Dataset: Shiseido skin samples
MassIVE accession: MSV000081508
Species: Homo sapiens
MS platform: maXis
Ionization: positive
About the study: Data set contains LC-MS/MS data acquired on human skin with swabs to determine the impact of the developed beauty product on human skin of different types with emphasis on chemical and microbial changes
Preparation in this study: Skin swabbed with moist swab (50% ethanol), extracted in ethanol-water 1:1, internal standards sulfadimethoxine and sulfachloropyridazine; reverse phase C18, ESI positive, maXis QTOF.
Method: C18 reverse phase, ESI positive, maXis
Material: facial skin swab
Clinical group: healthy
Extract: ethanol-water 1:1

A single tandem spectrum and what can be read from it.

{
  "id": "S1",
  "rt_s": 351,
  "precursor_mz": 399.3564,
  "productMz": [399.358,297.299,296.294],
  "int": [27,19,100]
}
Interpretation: [M+H]+ of C23H46N2O3; a weak lead is pendecamaine, CCCCCCCCCCCCCCCC(=O)NCCC[N+](C)(C)CC(=O)[O-] or something close to it.
Chance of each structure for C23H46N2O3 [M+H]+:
  pendecamaine, CCCCCCCCCCCCCCCC(=O)NCCC[N+](C)(C)CC(=O)[O-]: 0.29
  other: 0.71
Assigned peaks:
  m/z 296.294 C19H38NO+
  m/z 399.358 precursor
